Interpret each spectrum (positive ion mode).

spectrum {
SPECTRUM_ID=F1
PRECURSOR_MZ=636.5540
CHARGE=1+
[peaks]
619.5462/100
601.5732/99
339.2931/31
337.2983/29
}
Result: Reads as inorganic or metal-containing ion. Estimated probability 0.80. RT = 1351 s

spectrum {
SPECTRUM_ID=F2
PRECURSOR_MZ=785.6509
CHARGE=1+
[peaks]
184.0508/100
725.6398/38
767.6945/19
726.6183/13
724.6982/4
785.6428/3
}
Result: Probably SM 40:2;O2, C45H89N2O6P, as [M+H]+. Estimated probability 0.81. RT = 1351 s

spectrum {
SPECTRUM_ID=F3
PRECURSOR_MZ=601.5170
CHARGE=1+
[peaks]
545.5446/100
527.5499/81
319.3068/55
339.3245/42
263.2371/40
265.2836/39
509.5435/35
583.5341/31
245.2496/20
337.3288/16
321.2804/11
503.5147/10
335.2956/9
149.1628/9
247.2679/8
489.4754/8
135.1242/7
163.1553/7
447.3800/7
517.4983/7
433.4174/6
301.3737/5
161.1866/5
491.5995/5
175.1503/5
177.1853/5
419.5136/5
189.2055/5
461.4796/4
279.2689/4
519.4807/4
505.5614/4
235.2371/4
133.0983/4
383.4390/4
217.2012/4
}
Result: Tentative composition C39H69O4+. RT = 1353 s

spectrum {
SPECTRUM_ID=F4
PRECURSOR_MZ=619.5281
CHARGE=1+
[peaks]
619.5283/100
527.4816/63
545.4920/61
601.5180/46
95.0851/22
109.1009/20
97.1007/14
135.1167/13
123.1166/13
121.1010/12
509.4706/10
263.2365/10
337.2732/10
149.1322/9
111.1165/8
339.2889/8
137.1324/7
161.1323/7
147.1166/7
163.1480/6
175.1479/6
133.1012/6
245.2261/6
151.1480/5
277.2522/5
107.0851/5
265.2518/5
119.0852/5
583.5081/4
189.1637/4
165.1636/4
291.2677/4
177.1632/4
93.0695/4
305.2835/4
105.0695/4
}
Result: C39H71O5+; most likely C39H70O5 as [M+H]+. No structure assigned. Estimated probability 0.85. RT = 1355 s.
Assigned peaks: 93.0695 = C7H9+; 95.0851 = C7H11+; 97.1007 = C7H13+; 105.0695 = C8H9+; 107.0851 = C8H11+; 109.1009 = C8H13+; 111.1165 = C8H15+; 119.0852 = C9H11+; 121.1010 = C9H13+; 123.1166 = C9H15+; 133.1012 = C10H13+; 135.1167 = C10H15+; 137.1324 = C10H17+; 147.1166 = C11H15+; 149.1322 = C11H17+; 151.1480 = C11H19+; 161.1323 = C12H17+; 163.1480 = C12H19+; 165.1636 = C12H21+; 175.1479 = C13H19+; 177.1632 = C13H21+; 189.1637 = C14H21+; 245.2261 = C18H29+; 263.2365 = C18H31O+; 265.2518 = C18H33O+; 277.2522 = C19H33O+; 291.2677 = C20H35O+; 305.2835 = C21H37O+; 337.2732 = C21H37O3+; 339.2889 = C21H39O3+; 509.4706 = C36H61O+; 527.4816 = C36H63O2+ (C3H8O3 lost); 545.4920 = C36H65O3+ (C3H6O2 lost); 583.5081 = C39H67O3+ (2 H2O lost); 601.5180 = C39H69O4+ (H2O lost); 619.5283 = precursor

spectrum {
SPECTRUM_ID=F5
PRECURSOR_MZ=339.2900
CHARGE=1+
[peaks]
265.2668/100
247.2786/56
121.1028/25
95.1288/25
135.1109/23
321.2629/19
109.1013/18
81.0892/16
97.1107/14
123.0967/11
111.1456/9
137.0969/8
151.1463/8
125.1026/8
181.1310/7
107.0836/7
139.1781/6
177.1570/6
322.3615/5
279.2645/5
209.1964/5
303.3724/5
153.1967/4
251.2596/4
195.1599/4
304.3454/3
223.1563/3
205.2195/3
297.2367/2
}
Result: Tentative composition C21H39O3+. A better scan would help confirm this. Much of the strong signal is not assigned to this ion. RT = 1356 s

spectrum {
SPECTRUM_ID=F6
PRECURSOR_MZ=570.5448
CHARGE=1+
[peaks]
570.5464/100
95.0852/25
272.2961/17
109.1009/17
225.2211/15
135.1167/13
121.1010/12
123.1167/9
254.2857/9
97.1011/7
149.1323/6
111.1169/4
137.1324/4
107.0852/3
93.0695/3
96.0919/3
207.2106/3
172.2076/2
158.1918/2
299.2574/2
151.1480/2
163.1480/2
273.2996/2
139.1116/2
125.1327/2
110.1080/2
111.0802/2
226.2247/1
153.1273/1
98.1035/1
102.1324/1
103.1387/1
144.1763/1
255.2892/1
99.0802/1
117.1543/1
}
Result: Small ions: 163.1480 C12H19+, 153.1273 C10H17O+, 151.1480 C11H19+, 149.1323 C11H17+, 139.1116 C9H15O+, 137.1324 C10H17+, 135.1167 C10H15+, 125.1327 C9H17+, 123.1167 C9H15+, 121.1010 C9H13+, 111.1169 C8H15+, 111.0802 C7H11O+, 109.1009 C8H13+, 107.0852 C8H11+, 97.1011 C7H13+, 95.0852 C7H11+, 93.0695 C7H9+. RT = 1363 s

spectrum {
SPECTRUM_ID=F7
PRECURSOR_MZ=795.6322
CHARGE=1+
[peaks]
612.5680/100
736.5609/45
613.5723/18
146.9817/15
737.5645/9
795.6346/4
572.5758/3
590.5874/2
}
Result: C44H89N2NaO6P+; most likely C44H89N2O6P as [M+Na]+. No structure assigned. Likely class: Sphingolipids. Estimated probability 0.78. RT = 1364 s.
Assigned peaks: 146.9817 = C2H5NaO4P+; 736.5609 = C41H80NNaO6P+ (C3H9N lost); 795.6346 = precursor

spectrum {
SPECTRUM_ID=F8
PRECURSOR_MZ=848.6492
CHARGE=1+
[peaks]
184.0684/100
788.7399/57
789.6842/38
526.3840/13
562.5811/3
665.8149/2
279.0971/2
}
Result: Tentative composition C50H91NO7P+. Much of the strong signal is not assigned to this ion. RT = 1366 s

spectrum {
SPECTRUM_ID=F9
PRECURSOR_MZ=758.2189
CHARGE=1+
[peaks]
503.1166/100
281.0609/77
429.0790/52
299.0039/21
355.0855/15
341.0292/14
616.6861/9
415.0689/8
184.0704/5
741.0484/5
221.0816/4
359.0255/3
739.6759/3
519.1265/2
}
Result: Reads as siloxane background ion. A better scan would help confirm this. Estimated probability 0.93. RT = 1368 s

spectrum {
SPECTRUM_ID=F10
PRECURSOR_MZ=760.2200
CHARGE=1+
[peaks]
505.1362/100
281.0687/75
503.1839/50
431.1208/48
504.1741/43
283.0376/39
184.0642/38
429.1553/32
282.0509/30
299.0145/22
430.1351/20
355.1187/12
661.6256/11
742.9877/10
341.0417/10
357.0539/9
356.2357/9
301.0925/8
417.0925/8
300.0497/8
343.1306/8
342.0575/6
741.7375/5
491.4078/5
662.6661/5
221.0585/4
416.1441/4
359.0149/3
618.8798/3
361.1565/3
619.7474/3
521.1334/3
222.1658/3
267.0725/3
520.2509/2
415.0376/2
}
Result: Reads as siloxane background ion. A better scan would help confirm this. Estimated probability 0.93. RT = 1369 s

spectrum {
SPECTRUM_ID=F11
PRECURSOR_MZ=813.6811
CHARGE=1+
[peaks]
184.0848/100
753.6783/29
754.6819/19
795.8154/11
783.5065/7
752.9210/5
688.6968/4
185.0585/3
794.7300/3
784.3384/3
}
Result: Probably SM 42:2;O2, C47H93N2O6P, as [M+H]+. A better scan would help confirm this. Estimated probability 0.86. RT = 1370 s.
Assigned peaks: 754.6819 = C46H93NO4P+ (CHNO2 lost)

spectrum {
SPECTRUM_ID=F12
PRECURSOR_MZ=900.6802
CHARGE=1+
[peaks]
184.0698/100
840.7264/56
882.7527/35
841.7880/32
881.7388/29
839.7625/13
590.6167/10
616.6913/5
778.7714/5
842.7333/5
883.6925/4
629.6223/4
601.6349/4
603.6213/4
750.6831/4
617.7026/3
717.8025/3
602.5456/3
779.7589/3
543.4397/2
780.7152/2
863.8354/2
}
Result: Tentative composition C54H95NO7P+. RT = 1371 s

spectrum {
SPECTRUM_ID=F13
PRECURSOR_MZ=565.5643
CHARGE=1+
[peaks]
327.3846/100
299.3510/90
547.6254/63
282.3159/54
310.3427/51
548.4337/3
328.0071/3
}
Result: Ion formula C36H73N2O2+; adduct and structure open. A better scan would help confirm this. Much of the strong signal is not assigned to this ion. RT = 1373 s

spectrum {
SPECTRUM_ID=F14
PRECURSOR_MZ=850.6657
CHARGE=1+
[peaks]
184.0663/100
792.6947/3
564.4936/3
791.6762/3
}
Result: Tentative composition C50H93NO7P+. RT = 1375 s

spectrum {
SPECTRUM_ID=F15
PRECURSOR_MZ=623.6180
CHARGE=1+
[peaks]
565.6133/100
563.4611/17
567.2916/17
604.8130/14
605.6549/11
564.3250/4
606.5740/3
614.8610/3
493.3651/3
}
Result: Reads as inorganic or metal-containing ion. A better scan would help confirm this. Estimated probability 0.78. RT = 1375 s

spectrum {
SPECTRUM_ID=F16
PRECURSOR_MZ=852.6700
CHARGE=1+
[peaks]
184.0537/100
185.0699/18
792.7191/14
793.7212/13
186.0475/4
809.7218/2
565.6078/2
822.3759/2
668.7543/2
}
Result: Tentative composition C50H93NO7P+. The selected precursor is its M+2 isotope peak. RT = 1377 s

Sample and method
Mass spectrometer: LTQ Velos ETD
Study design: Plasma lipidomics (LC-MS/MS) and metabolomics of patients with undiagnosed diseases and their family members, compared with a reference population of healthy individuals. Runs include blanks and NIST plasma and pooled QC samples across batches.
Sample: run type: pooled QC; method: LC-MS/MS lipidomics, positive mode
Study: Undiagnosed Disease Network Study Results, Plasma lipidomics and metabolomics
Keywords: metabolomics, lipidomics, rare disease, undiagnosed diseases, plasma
